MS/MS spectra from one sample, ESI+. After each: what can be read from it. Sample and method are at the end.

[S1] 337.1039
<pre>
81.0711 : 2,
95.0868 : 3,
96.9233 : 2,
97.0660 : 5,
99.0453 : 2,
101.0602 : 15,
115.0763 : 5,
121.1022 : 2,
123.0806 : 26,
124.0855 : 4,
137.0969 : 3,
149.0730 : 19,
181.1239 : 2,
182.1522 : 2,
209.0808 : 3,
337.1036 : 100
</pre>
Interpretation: Likely Diethylene glycol dibenzoate, O=C(OCCOCCOC(=O)c1ccccc1)c1ccccc1 (C18H18O5, [M+Na]+). This ion alone may not settle the call. RT 159 s.

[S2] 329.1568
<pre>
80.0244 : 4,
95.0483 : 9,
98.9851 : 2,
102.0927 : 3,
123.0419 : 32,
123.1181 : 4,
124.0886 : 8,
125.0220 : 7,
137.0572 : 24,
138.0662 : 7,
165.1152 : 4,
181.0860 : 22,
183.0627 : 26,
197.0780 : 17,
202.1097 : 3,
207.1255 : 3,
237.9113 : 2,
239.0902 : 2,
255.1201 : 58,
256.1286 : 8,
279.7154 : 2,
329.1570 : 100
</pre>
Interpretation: Fragments: 255.1201 C11H20NaO5+, 183.0627 C7H12NaO4+, 137.0572 C6H10NaO2+, 123.0419 C5H8NaO2+. Likely formula C14H26O7 ([M+Na]+, ion C14H26NaO7+). RT 156 s.

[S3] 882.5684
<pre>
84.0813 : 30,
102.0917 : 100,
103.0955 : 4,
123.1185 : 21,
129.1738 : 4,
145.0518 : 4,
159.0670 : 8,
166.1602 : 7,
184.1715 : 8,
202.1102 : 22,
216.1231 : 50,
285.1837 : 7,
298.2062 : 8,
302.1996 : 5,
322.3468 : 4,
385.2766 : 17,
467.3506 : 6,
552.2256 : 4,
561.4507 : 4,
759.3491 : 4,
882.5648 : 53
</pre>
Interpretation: By mass alone: 159.0670 C8H7N4+, 102.0917 C5H12NO+, 84.0813 C5H10N+. No confident formula. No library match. RT 157 s.

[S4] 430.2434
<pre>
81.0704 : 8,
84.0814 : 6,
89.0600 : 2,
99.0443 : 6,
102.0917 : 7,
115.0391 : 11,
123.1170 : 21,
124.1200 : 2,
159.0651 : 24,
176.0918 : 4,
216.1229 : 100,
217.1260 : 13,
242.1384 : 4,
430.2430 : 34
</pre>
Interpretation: Fragment formulas: 216.1229 C10H18NO4+, 159.0651 C7H11O4+. Likely COC(=O)CCC(=O)OCCN1C(C)(C)CC(OC(=O)CCC(=O)OC)CC1(C)C (C21H35NO8, [M+H]+). Likely class: Carboxylic acids and derivatives. RT 159 s.
Possible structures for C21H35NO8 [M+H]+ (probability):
- COC(=O)CCC(=O)OCCN1C(C)(C)CC(OC(=O)CCC(=O)OC)CC1(C)C, p=0.78
- something else, p=0.22

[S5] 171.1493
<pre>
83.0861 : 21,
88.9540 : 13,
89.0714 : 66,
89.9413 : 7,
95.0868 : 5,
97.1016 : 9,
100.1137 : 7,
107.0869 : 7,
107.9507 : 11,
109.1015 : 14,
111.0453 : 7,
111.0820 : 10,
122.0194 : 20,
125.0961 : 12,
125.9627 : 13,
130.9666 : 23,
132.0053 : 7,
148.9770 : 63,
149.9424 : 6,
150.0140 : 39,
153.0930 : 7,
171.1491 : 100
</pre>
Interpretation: Fragment formulas: 125.0961 C8H13O+, 109.1015 C8H13+, 97.1016 C7H13+, 89.0714 C3H9N2O+, 83.0861 C6H11+. Ion formula probably C9H19N2O+. RT 163 s.

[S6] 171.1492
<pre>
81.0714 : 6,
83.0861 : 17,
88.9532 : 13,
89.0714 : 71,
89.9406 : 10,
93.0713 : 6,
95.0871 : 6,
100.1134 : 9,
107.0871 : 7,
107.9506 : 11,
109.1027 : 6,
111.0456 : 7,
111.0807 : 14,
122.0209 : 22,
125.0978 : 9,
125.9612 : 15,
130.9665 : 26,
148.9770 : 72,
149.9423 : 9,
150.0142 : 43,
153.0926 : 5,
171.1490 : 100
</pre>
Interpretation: Main product ions: 111.0807 C7H11O+, 89.0714 C3H9N2O+, 83.0861 C6H11+. Ion formula probably C9H19N2O+. Some main peaks are unassigned, so the spectrum may be mixed. RT 157 s.

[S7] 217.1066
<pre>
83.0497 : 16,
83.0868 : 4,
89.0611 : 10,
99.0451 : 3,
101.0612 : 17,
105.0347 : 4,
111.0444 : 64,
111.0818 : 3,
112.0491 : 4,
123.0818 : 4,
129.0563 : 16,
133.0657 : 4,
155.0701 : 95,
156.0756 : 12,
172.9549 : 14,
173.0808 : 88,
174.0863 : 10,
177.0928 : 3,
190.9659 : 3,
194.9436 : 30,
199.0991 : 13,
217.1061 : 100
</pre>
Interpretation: Ranked ion formulas (unconfirmed): C10H17O5+, score 0.82. The first would be C10H16O5 as [M+H]+. Under C10H17O5+: main product ions: 173.0808 C8H13O4+, 155.0701 C8H11O3+, 111.0444 C6H7O2+, 83.0497 C5H7O+. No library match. RT 158 s.

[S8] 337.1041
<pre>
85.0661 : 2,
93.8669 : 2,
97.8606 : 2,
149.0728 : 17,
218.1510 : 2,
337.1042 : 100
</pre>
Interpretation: Ion formula C18H18NaO5+; adduct and structure open. This ion alone may not settle the call. RT 165 s.

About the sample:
Species: Homo sapiens
Mass spectrometer: Q Exactive
Preparation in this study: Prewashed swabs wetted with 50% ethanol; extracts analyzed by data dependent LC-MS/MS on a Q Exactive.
Extract: 50% ethanol swab
Material: skin and surface swab
Dataset: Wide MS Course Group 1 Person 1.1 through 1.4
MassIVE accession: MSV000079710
